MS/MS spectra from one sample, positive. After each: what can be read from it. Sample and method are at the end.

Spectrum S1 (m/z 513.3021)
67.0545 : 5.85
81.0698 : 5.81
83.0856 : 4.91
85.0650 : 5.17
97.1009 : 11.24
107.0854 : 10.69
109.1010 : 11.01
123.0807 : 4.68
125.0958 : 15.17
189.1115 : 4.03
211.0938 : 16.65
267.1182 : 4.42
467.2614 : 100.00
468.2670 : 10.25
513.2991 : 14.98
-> Ion formula probably C25H46NaO9+. Retention time: 354 s.
Peak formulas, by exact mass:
m/z 67.0545 C5H7+
m/z 81.0698 C6H9+
m/z 83.0856 C6H11+
m/z 85.0650 C5H9O+
m/z 97.1009 C7H13+
m/z 107.0854 C8H11+
m/z 109.1010 C8H13+
m/z 123.0807 C8H11O+
m/z 125.0958 C8H13O+
m/z 189.1115 C9H17O4+
m/z 211.0938 C9H16NaO4+
m/z 467.2614 C23H40NaO8+
m/z 513.2991 precursor

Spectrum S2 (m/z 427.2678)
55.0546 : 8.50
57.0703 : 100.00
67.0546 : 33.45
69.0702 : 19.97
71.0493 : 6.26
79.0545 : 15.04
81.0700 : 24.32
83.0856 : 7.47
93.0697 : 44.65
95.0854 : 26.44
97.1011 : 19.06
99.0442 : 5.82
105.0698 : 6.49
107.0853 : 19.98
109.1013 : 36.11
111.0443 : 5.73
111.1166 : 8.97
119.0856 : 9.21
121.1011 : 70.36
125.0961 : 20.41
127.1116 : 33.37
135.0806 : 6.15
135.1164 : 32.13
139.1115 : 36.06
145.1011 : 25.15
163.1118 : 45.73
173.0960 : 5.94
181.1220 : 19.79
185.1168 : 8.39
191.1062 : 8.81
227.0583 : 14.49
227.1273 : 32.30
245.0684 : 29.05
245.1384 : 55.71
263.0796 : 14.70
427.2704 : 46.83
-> Formula candidates: C23H39O7+, score 0.77. If C23H39O7+: assigned ions: 245.1384 C12H21O5+, 227.1273 C12H19O4+, 191.1062 C12H15O2+, 185.1168 C10H17O3+, 181.1220 C11H17O2+, 173.0960 C12H13O+, 163.1118 C11H15O+, 145.1011 C11H13+, 139.1115 C9H15O+, 135.1164 C10H15+, 135.0806 C9H11O+, 127.1116 C8H15O+, 125.0961 C8H13O+, 121.1011 C9H13+, 119.0856 C9H11+, 111.1166 C8H15+, 111.0443 C6H7O2+, 109.1013 C8H13+, 107.0853 C8H11+, 105.0698 C8H9+, 99.0442 C5H7O2+, 97.1011 C7H13+, 95.0854 C7H11+, 93.0697 C7H9+, 83.0856 C6H11+, 81.0700 C6H9+, 79.0545 C6H7+, 71.0493 C4H7O+, 69.0702 C5H9+, 67.0546 C5H7+, 57.0703 C4H9+, 55.0546 C4H7+. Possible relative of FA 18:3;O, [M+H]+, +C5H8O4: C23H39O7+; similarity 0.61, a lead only. Retention time: 355 s.

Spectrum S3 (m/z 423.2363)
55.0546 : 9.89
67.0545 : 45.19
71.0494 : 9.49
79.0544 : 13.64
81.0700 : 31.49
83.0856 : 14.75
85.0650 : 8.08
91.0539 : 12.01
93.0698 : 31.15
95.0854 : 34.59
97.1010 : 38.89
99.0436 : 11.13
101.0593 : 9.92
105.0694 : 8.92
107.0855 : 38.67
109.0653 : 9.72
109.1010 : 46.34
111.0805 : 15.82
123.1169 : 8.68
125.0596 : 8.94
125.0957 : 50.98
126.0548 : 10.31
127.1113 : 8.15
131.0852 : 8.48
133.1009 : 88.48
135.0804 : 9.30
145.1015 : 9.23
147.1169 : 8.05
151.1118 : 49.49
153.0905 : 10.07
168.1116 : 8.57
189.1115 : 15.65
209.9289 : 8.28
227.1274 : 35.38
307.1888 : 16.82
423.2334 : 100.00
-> Small ions: 151.1118 C10H15O+, 147.1169 C11H15+, 145.1015 C11H13+, 135.0804 C9H11O+, 133.1009 C10H13+, 131.0852 C10H11+, 127.1113 C8H15O+, 126.0548 C6H8NO2+, 125.0957 C8H13O+, 125.0596 C7H9O2+, 123.1169 C9H15+, 111.0805 C7H11O+, 109.1010 C8H13+, 107.0855 C8H11+, 105.0694 C8H9+, 101.0593 C5H9O2+, 99.0436 C5H7O2+, 97.1010 C7H13+, 95.0854 C7H11+, 93.0698 C7H9+, 91.0539 C7H7+, 85.0650 C5H9O+, 83.0856 C6H11+, 81.0700 C6H9+, 79.0544 C6H7+, 71.0494 C4H7O+, 67.0545 C5H7+, 55.0546 C4H7+. Formula candidates: C23H35O7+, score 0.45. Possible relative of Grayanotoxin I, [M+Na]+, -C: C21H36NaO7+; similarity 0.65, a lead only. Retention time: 355 s.

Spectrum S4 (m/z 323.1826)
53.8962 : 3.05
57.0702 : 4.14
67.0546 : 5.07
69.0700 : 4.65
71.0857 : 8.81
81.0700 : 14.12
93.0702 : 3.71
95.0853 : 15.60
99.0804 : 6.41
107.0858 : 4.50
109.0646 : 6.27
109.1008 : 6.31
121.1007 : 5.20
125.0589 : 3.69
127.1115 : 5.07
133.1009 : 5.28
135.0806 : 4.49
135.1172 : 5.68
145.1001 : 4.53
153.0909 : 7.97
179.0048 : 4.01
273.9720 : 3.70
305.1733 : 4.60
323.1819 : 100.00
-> Neutral losses: H2O to 305.1733. Small ions: 135.1172 C10H15+, 133.1009 C10H13+, 127.1115 C8H15O+, 121.1007 C9H13+, 109.1008 C8H13+, 109.0646 C7H9O+, 107.0858 C8H11+, 99.0804 C6H11O+, 95.0853 C7H11+, 93.0702 C7H9+, 81.0700 C6H9+, 71.0857 C5H11+, 69.0700 C5H9+, 67.0546 C5H7+, 57.0702 C4H9+. Formula candidates: C16H28NaO5+, score 0.43. Retention time: 355 s.

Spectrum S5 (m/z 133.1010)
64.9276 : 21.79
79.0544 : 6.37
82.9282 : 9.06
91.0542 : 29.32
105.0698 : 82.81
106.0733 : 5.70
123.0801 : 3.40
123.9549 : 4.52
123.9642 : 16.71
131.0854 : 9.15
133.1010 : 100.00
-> Ion formula C10H13+; adduct and structure open. A better scan would help confirm this. Retention time: 356 s.
Peak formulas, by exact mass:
m/z 79.0544 C6H7+
m/z 91.0542 C7H7+
m/z 105.0698 C8H9+
m/z 133.1010 precursor

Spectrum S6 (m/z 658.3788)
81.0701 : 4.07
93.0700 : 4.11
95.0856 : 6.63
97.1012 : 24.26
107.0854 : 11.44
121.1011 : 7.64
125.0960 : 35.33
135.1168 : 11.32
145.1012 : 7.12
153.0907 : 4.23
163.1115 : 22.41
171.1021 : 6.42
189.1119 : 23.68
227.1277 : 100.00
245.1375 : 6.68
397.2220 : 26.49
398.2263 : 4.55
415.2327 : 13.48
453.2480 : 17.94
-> C33H56NO12+; most likely C33H52O12 as [M+NH4]+. No structure assigned. A better scan would help confirm this. Retention time: 359 s.
Peak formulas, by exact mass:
m/z 81.0701 C6H9+
m/z 93.0700 C7H9+
m/z 95.0856 C7H11+
m/z 97.1012 C7H13+
m/z 107.0854 C8H11+
m/z 121.1011 C9H13+
m/z 125.0960 C8H13O+
m/z 135.1168 C10H15+
m/z 145.1012 C11H13+
m/z 153.0907 C9H13O2+
m/z 163.1115 C11H15O+
m/z 171.1021 C9H15O3+
m/z 189.1119 C9H17O4+
m/z 227.1277 C12H19O4+
m/z 245.1375 C12H21O5+
m/z 397.2220 C21H33O7+
m/z 415.2327 C21H35O8+
m/z 453.2480 C24H37O8+

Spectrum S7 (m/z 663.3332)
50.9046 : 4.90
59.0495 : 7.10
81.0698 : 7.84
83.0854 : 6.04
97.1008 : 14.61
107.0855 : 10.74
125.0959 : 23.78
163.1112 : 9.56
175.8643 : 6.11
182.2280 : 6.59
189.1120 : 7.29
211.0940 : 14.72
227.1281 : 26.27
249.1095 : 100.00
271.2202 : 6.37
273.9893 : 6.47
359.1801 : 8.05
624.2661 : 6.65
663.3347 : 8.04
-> Ion formula probably C33H52NaO12+. Another ion of the same compound would help confirm this. Retention time: 359 s.
Peak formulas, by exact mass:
m/z 59.0495 C3H7O+
m/z 81.0698 C6H9+
m/z 83.0854 C6H11+
m/z 97.1008 C7H13+
m/z 107.0855 C8H11+
m/z 125.0959 C8H13O+
m/z 163.1112 C11H15O+
m/z 189.1120 C9H17O4+
m/z 211.0940 C9H16NaO4+
m/z 227.1281 C12H19O4+
m/z 249.1095 C12H18NaO4+
m/z 359.1801 C28H23+
m/z 663.3347 precursor

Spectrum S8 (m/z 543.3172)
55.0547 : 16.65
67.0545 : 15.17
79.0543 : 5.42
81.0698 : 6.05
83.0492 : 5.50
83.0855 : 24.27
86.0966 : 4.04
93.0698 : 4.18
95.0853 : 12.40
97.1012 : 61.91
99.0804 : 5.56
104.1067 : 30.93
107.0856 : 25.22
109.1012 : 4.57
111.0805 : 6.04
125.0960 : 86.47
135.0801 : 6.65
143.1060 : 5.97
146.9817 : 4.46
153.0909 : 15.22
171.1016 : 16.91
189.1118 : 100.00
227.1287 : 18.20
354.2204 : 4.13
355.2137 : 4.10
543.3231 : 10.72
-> Small ions: 171.1016 C9H15O3+, 135.0801 C9H11O+, 125.0960 C8H13O+, 111.0805 C7H11O+, 107.0856 C8H11+, 104.1067 C5H14NO+, 99.0804 C6H11O+, 97.1012 C7H13+, 95.0853 C7H11+, 83.0855 C6H11+, 83.0492 C5H7O+, 81.0698 C6H9+, 79.0543 C6H7+, 67.0545 C5H7+, 55.0547 C4H7+. Formula candidates: C29H43N4O6+, score 0.30. Retention time: 360 s.

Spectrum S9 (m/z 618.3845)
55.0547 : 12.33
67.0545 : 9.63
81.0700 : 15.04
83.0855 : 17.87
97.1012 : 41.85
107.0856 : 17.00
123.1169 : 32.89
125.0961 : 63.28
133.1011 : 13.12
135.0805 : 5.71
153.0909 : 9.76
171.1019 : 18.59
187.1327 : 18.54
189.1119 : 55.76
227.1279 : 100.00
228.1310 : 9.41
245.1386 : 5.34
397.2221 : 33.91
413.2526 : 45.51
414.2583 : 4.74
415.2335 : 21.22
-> Ion formula probably C31H56NO11+. Retention time: 361 s.
Peak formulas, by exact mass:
m/z 55.0547 C4H7+
m/z 67.0545 C5H7+
m/z 81.0700 C6H9+
m/z 83.0855 C6H11+
m/z 97.1012 C7H13+
m/z 107.0856 C8H11+
m/z 123.1169 C9H15+
m/z 125.0961 C8H13O+
m/z 133.1011 C10H13+
m/z 135.0805 C9H11O+
m/z 153.0909 C9H13O2+
m/z 171.1019 C9H15O3+
m/z 187.1327 C10H19O3+
m/z 189.1119 C9H17O4+
m/z 227.1279 C12H19O4+
m/z 245.1386 C12H21O5+
m/z 397.2221 C21H33O7+
m/z 413.2526 C22H37O7+
m/z 415.2335 C21H35O8+

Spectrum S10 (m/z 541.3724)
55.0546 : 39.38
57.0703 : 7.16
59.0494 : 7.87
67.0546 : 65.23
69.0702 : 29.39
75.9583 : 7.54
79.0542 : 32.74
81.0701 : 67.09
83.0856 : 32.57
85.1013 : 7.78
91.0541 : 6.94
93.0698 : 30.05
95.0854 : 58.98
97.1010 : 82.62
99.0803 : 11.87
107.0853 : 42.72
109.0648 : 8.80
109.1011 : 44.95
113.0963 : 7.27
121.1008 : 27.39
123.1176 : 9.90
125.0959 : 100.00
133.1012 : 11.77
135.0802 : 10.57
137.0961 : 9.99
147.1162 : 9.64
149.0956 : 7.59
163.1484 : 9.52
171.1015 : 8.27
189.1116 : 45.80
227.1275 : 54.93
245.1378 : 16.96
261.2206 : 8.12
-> Ion formula probably C30H53O8+. Retention time: 365 s.
Peak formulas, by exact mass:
m/z 55.0546 C4H7+
m/z 57.0703 C4H9+
m/z 59.0494 C3H7O+
m/z 67.0546 C5H7+
m/z 69.0702 C5H9+
m/z 79.0542 C6H7+
m/z 81.0701 C6H9+
m/z 83.0856 C6H11+
m/z 85.1013 C6H13+
m/z 91.0541 C7H7+
m/z 93.0698 C7H9+
m/z 95.0854 C7H11+
m/z 97.1010 C7H13+
m/z 99.0803 C6H11O+
m/z 107.0853 C8H11+
m/z 109.0648 C7H9O+
m/z 109.1011 C8H13+
m/z 113.0963 C7H13O+
m/z 121.1008 C9H13+
m/z 123.1176 C9H15+
m/z 125.0959 C8H13O+
m/z 133.1012 C10H13+
m/z 135.0802 C9H11O+
m/z 137.0961 C9H13O+
m/z 147.1162 C11H15+
m/z 149.0956 C10H13O+
m/z 163.1484 C12H19+
m/z 171.1015 C9H15O3+
m/z 189.1116 C9H17O4+
m/z 227.1275 C12H19O4+
m/z 245.1378 C12H21O5+
m/z 261.2206 C18H29O+

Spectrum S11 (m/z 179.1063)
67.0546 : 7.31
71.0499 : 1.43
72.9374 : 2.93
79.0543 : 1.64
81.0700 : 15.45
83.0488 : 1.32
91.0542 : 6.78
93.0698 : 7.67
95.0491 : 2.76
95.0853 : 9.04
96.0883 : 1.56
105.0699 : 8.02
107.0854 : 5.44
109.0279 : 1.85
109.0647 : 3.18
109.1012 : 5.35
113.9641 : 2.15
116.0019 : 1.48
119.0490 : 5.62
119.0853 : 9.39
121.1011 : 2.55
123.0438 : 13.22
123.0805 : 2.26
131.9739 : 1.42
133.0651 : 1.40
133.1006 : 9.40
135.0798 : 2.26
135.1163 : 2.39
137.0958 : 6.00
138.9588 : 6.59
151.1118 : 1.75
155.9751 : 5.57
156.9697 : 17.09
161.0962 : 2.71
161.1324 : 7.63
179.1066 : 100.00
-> Ion formula C11H15O2+; adduct and structure open. Retention time: 374 s.
Peak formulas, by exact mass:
m/z 67.0546 C5H7+
m/z 71.0499 C4H7O+
m/z 79.0543 C6H7+
m/z 81.0700 C6H9+
m/z 83.0488 C5H7O+
m/z 91.0542 C7H7+
m/z 93.0698 C7H9+
m/z 95.0491 C6H7O+
m/z 95.0853 C7H11+
m/z 105.0699 C8H9+
m/z 107.0854 C8H11+
m/z 109.0279 C6H5O2+
m/z 109.0647 C7H9O+
m/z 109.1012 C8H13+
m/z 119.0490 C8H7O+
m/z 119.0853 C9H11+
m/z 121.1011 C9H13+
m/z 123.0438 C7H7O2+
m/z 123.0805 C8H11O+
m/z 133.0651 C9H9O+
m/z 133.1006 C10H13+
m/z 135.0798 C9H11O+
m/z 135.1163 C10H15+
m/z 137.0958 C9H13O+
m/z 151.1118 C10H15O+
m/z 161.0962 C11H13O+
m/z 179.1066 precursor

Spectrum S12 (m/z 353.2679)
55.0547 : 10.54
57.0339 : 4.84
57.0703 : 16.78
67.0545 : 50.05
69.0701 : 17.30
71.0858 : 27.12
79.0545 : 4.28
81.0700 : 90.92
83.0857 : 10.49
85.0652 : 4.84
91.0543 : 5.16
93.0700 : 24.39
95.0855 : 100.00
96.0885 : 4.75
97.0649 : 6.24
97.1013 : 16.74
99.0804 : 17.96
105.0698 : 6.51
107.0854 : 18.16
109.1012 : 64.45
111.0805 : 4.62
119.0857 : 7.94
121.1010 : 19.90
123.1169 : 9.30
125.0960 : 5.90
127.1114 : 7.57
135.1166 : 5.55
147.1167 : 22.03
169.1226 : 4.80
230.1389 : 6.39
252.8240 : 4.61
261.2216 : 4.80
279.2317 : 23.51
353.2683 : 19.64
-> A weak lead: MG 18:3, C21H36O4, [M+H]+. Retention time: 378 s.
Peak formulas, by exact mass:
m/z 55.0547 C4H7+
m/z 57.0339 C3H5O+
m/z 57.0703 C4H9+
m/z 67.0545 C5H7+
m/z 69.0701 C5H9+
m/z 71.0858 C5H11+
m/z 79.0545 C6H7+
m/z 81.0700 C6H9+
m/z 83.0857 C6H11+
m/z 85.0652 C5H9O+
m/z 91.0543 C7H7+
m/z 93.0700 C7H9+
m/z 95.0855 C7H11+
m/z 97.0649 C6H9O+
m/z 97.1013 C7H13+
m/z 99.0804 C6H11O+
m/z 105.0698 C8H9+
m/z 107.0854 C8H11+
m/z 109.1012 C8H13+
m/z 111.0805 C7H11O+
m/z 119.0857 C9H11+
m/z 121.1010 C9H13+
m/z 123.1169 C9H15+
m/z 125.0960 C8H13O+
m/z 127.1114 C8H15O+
m/z 135.1166 C10H15+
m/z 147.1167 C11H15+
m/z 169.1226 C10H17O2+
m/z 261.2216 C18H29O+
m/z 279.2317 C18H31O2+
m/z 353.2683 precursor

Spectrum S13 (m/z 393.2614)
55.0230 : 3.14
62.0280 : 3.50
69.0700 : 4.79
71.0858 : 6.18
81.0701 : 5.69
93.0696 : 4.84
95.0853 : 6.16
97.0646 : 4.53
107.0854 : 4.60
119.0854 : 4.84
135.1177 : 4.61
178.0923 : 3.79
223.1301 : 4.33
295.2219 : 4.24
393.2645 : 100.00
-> Ion formula probably C23H37O5+. A better scan would help confirm this. Retention time: 378 s.
Peak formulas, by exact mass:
m/z 69.0700 C5H9+
m/z 71.0858 C5H11+
m/z 81.0701 C6H9+
m/z 93.0696 C7H9+
m/z 95.0853 C7H11+
m/z 97.0646 C6H9O+
m/z 107.0854 C8H11+
m/z 119.0854 C9H11+
m/z 135.1177 C10H15+
m/z 393.2645 precursor

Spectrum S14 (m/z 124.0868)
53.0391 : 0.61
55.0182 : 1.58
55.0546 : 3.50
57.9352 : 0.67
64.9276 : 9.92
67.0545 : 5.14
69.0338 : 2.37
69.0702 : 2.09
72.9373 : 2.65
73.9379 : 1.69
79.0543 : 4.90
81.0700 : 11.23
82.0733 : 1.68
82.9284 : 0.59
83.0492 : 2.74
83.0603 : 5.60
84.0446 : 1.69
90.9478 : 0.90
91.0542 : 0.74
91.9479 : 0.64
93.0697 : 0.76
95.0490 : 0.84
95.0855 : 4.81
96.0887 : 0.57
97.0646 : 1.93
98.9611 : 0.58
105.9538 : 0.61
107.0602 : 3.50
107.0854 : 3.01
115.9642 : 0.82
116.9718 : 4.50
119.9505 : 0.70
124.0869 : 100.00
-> Ion formula C6H10N3+; adduct and structure open. Retention time: 378 s.

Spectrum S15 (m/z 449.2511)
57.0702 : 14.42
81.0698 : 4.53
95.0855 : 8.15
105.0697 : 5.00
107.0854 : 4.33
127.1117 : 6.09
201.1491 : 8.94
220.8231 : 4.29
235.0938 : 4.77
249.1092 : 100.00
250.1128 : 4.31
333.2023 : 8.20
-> Ion formula probably C23H38NaO7+. A better scan would help confirm this. Retention time: 380 s.
Peak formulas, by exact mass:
m/z 57.0702 C4H9+
m/z 81.0698 C6H9+
m/z 95.0855 C7H11+
m/z 105.0697 C8H9+
m/z 107.0854 C8H11+
m/z 127.1117 C8H15O+
m/z 201.1491 C11H21O3+
m/z 235.0938 C11H16NaO4+
m/z 249.1092 C12H18NaO4+
m/z 333.2023 C18H30NaO4+

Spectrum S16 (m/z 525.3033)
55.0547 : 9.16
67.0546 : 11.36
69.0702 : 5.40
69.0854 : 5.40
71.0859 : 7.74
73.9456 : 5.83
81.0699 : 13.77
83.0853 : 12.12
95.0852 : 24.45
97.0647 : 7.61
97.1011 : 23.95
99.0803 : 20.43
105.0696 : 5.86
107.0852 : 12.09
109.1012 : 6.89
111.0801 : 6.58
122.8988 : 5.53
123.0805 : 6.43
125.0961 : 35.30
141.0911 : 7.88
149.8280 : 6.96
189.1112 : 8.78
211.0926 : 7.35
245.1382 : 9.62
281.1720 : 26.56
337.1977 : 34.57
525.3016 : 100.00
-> Small ions: 141.0911 C8H13O2+, 125.0961 C8H13O+, 123.0805 C8H11O+, 111.0801 C7H11O+, 109.1012 C8H13+, 107.0852 C8H11+, 105.0696 C8H9+, 99.0803 C6H11O+, 97.1011 C7H13+, 97.0647 C6H9O+, 95.0852 C7H11+, 83.0853 C6H11+, 81.0699 C6H9+, 71.0859 C5H11+, 69.0702 C5H9+, 67.0546 C5H7+, 55.0547 C4H7+. Formula candidates: C26H46NaO9+, score 0.08. Retention time: 385 s.

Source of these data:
Organism or sample type: Homo sapiens
Instrument: Q Exactive
Study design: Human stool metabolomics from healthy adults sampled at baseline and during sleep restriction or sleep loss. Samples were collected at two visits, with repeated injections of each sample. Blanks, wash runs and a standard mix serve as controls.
Sample metadata: material: stool; treatment: sleep restriction/sleep loss; extract: ethanol-water (9:1); time: visit 2; method: C18 reverse phase, positive mode, Q Exactive
Study: ONR Primary - Stool
Repository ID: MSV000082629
